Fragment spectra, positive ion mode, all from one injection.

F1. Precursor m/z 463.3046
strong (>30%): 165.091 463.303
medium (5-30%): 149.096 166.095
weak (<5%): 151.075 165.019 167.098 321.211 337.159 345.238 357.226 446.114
Ion formula probably C25H44NaO6+. A better scan would help confirm this. RT = 418 s.
Peaks: 149.096 C10H13O+; 165.019 C8H5O4+; 165.091 C10H13O2+; 357.226 C17H34NaO6+; 463.303 C25H44NaO6+ (precursor)

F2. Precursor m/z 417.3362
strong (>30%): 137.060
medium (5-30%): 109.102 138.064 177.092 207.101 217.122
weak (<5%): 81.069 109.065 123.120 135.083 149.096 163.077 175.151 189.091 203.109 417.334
Ion formula probably C27H45O3+. RT = 422 s.
Peaks: 109.102 C8H13+; 137.060 C8H9O2+; 177.092 C11H13O2+; 207.101 C12H15O3+; 217.122 C14H17O2+; 417.334 C27H45O3+ (precursor)

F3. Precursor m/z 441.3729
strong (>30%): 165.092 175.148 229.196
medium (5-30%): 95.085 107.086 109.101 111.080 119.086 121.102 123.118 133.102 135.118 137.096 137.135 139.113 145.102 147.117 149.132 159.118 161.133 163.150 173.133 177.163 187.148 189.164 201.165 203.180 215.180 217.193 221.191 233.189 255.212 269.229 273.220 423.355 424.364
Tentatively Soyaspongenol C, CC1(C)C=CC2(C)CCC3(C)C(=CCC4C5(C)CCC(O)C(C)(CO)C5CCC43C)C2C1 (C30H48O2, [M+H]+). Class: Prenol lipids. RT = 432 s.
Peaks: 107.086 C8H11+; 109.101 C8H13+; 111.080 C7H11O+; 119.086 C9H11+; 121.102 C9H13+; 133.102 C10H13+; 135.118 C10H15+; 137.096 C9H13O+; 139.113 C9H15O+; 145.102 C11H13+; 147.117 C11H15+; 159.118 C12H15+; 161.133 C12H17+; 163.150 C12H19+; 165.092 C10H13O2+; 173.133 C13H17+; 175.148 C13H19+; 187.148 C14H19+; 189.164 C14H21+; 201.165 C15H21+; 203.180 C15H23+; 215.180 C16H23+; 221.191 C15H25O+; 229.196 C17H25+; 255.212 C19H27+
Ranked candidates for C30H48O2 [M+H]+: Soyaspongenol C, CC1(C)C=CC2(C)CCC3(C)C(=CCC4C5(C)CCC(O)C(C)(CO)C5CCC43C)C2C1 (0.59); allobetulone, CC1(C)CCC23CCC4(C)C(CCC5C6(C)CCC(=O)C(C)(C)C6CCC54C)C2C1OC3 (0.08); Karounidiol, CC1(CO)CCC2(C)CCC3(C)C4=CCC5C(C)(CCC(O)C5(C)C)C4=CCC3(C)C2C1 (0.06); Mupinensisone, CC1(CO)CCC2(C)CCC3(C)C(=CCC4C5(C)CCC(=O)C(C)(C)C5CCC43C)C2C1 (0.04); something else (0.23)

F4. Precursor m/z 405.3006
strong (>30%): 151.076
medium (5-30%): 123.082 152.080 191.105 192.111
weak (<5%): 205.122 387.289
Tentatively 11'-Carboxy-gamma-chromanol, Cc1c(O)cc2c(c1C)OC(C)(CCCC(C)CCCC(C)CCC(=O)O)CC2 or a related isomer (C25H40O4, [M+H]+). A better scan would help confirm this. RT = 441 s.
Peaks: 151.076 C9H11O2+
Ranked candidates for C25H40O4 [M+H]+: 11'-Carboxy-gamma-chromanol, Cc1c(O)cc2c(c1C)OC(C)(CCCC(C)CCCC(C)CCC(=O)O)CC2 (0.62); something else (0.38)

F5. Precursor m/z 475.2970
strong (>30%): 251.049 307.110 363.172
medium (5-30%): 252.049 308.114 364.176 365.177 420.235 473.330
Likely formula C28H43O4P ([M+H]+, ion C28H44O4P+). Class: Organic phosphoric acids and derivatives. RT = 465 s.
Peaks: 251.049 C12H12O4P+; 307.110 C16H20O4P+; 363.172 C20H28O4P+
Ranked candidates for C28H43O4P [M+H]+: bis(2,4-ditert-butylphenyl) hydrogen phosphate, CC(C)(C)c1ccc(OP(=O)(O)Oc2ccc(C(C)(C)C)cc2C(C)(C)C)c(C(C)(C)C)c1 (0.30); bis(2,6-ditert-butylphenyl) hydrogen phosphate, CC(C)(C)c1cccc(C(C)(C)C)c1OP(=O)(O)Oc1c(C(C)(C)C)cccc1C(C)(C)C (0.07); CC(C)(C)CC(C)(C)c1ccc(OP(=O)(O)Oc2ccc(C(C)(C)CC(C)(C)C)cc2)cc1 (0.04); bis(3,5-ditert-butylphenyl) hydrogen phosphate, CC(C)(C)c1cc(OP(=O)(O)Oc2cc(C(C)(C)C)cc(C(C)(C)C)c2)cc(C(C)(C)C)c1 (0.03); something else (0.56)

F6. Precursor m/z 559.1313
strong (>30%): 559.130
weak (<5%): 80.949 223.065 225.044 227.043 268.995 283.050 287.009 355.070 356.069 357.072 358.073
Reads as siloxane background ion. A better scan would help confirm this. RT = 492 s

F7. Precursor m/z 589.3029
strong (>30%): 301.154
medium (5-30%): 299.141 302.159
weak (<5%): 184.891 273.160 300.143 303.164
Tentatively CCC1=C(C)C(=O)NC1=Cc1[nH]c(Cc2[nH]c(CC3=NC(=O)C(C)=C3CC)c(CCC(=O)O)c2C)c(C)c1CCC(=O)O or a related isomer (C33H40N4O6, [M+H]+). Class: Tetrapyrroles and derivatives. RT = 529 s.
Peaks: 299.141 C17H19N2O3+; 301.154 C17H21N2O3+
Ranked candidates for C33H40N4O6 [M+H]+: CCC1=C(C)C(=Cc2[nH]c(Cc3[nH]c(C=C4NC(=O)C(CC)=C4C)c(C)c3CCC(=O)O)c(CCC(=O)O)c2C)NC1=O (0.25); CCC1=C(C)C(=Cc2[nH]c(Cc3[nH]c(C=C4NC(=O)C(C)=C4CC)c(C)c3CCC(=O)O)c(CCC(=O)O)c2C)NC1=O (0.20); CCC1=C(C)C(=O)N=C1Cc1[nH]c(Cc2[nH]c(CC3=NC(=O)C(C)=C3CC)c(C)c2CCC(=O)O)c(CCC(=O)O)c1C (0.06); CCC1=C(C)C(=O)NC1=Cc1[nH]c(Cc2[nH]c(CC3=NC(=O)C(C)=C3CC)c(CCC(=O)O)c2C)c(C)c1CCC(=O)O (0.04); something else (0.45)

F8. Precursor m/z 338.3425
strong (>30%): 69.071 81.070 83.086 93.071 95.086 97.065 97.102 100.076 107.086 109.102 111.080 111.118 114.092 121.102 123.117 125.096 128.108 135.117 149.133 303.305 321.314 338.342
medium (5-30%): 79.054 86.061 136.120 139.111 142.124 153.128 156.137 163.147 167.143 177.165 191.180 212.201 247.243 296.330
Likely formula C22H43NO ([M+H]+, ion C22H44NO+). Class: Fatty Acyls. RT = 543 s.
Peaks: 69.071 C5H9+; 79.054 C6H7+; 81.070 C6H9+; 83.086 C6H11+; 86.061 C4H8NO+; 93.071 C7H9+; 95.086 C7H11+; 97.065 C6H9O+; 97.102 C7H13+; 100.076 C5H10NO+; 107.086 C8H11+; 109.102 C8H13+; 111.080 C7H11O+; 111.118 C8H15+; 114.092 C6H12NO+; 121.102 C9H13+; 123.117 C9H15+; 125.096 C8H13O+; 128.108 C7H14NO+; 135.117 C10H15+; 139.111 C9H15O+; 142.124 C8H16NO+; 149.133 C11H17+; 153.128 C10H17O+; 167.143 C11H19O+; 177.165 C13H21+; 212.201 C13H26NO+; 303.305 C22H39+ (loss of H2O + NH3); 338.342 C22H44NO+ (precursor)

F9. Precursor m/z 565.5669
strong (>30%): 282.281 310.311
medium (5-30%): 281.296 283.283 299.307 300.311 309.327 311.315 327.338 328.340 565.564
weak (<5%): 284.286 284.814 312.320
[M+H]+ of C36H72N2O2; probably N-[2-(hexadecanoylamino)ethyl]octadecanamide, CCCCCCCCCCCCCCCCCC(=O)NCCNC(=O)CCCCCCCCCCCCCCC or a near isomer. Class: Fatty Acyls. RT = 566 s.
Peaks: 281.296 C18H37N2+; 282.281 C18H36NO+; 299.307 C18H39N2O+; 309.327 C20H41N2+; 310.311 C20H40NO+; 327.338 C20H43N2O+; 565.564 C36H73N2O2+ (precursor)
Ranked candidates for C36H72N2O2 [M+H]+: N-[2-(hexadecanoylamino)ethyl]octadecanamide, CCCCCCCCCCCCCCCCCC(=O)NCCNC(=O)CCCCCCCCCCCCCCC (0.73); something else (0.27)

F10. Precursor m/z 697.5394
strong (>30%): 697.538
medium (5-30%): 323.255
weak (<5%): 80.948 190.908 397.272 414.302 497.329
Ion formula probably C42H74NaO6+. A better scan would help confirm this. RT = 573 s

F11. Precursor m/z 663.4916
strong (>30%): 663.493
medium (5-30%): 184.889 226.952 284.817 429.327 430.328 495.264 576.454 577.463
Ion formula probably C36H68N2NaO7+. A better scan would help confirm this. RT = 586 s

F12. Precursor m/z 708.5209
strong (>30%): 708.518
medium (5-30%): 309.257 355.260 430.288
Likely formula C42H71NO6 ([M+Na]+, ion C42H71NNaO6+). Class: Steroids and steroid derivatives. Another ion of the same compound would help confirm this. RT = 596 s.
Peaks: 355.260 C22H36NaO2+; 708.518 C42H71NNaO6+ (precursor)

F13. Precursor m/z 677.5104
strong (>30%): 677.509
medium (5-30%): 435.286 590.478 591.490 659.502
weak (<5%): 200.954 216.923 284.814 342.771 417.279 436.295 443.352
Likely formula C37H70N2O7 ([M+Na]+, ion C37H70N2NaO7+). Class: Carboxylic acids and derivatives. A better scan would help confirm this. RT = 599 s.
Peaks: 435.286 C22H40N2NaO5+; 659.502 C37H68N2NaO6+ (loss of H2O); 677.509 C37H70N2NaO7+ (precursor)
Ranked candidates for C37H70N2O7 [M+Na]+: CC(C)CCCCCCCCCCCC(=O)OC(CCCCCCCCCCCC(C)C)CC(=O)NCC(=O)NC(CO)C(=O)O (0.39); NAGlySer 15:0/17:0, CCCCCCCCCCCCCCC(=O)OC(CCCCCCCC)CCCCCCCC(=O)NCC(=O)NC(CO)C(=O)O (0.06); CCCC(C)CCCCCCCCCC(CC(=O)NCC(=O)NC(CO)C(=O)O)OC(=O)CCCCCCCCCCCC(C)C (0.04); something else (0.51)

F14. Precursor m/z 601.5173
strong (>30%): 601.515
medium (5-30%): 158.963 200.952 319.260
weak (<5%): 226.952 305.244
Reads as inorganic or metal-containing ion. RT = 610 s

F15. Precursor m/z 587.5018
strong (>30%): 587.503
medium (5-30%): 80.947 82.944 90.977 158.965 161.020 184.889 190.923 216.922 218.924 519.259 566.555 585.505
Reads as inorganic or metal-containing ion. RT = 640 s

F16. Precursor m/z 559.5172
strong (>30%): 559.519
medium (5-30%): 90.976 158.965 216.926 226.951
Reads as inorganic or metal-containing ion. RT = 644 s

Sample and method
Source: Homo sapiens
Acquired on: maXis
Preparation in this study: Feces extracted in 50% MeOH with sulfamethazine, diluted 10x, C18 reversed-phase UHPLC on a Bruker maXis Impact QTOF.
Sample: extract: 50% methanol; treatment: no buffer; material: feces; clinical group: HIV infection with opioid and methamphetamine addiction; method: C18 RP-UHPLC, Bruker maXis Impact
Dataset: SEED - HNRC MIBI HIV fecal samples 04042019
